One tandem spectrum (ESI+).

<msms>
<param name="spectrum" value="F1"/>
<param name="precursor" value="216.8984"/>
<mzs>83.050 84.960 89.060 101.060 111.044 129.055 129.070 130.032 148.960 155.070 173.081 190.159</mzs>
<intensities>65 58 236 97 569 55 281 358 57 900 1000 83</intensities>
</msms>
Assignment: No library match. No confident formula. Eluted at 294 s.

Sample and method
Sample origin: Streptomyces albus
Acquired on: Q Exactive
Study design: Streptomyces albus ATCC 21838 was grown on ISP2 agar and extracted with butanol and methanol to profile its metabolites.
Preparation in this study: Grown on ISP2 agar for 6 days; extracted with butanol or methanol; analysed on a Q Exactive.
Sample: strain: ATCC 21838; medium: ISP2 agar; time: 6 days
Project: Streptomyces albus ATCC 21838
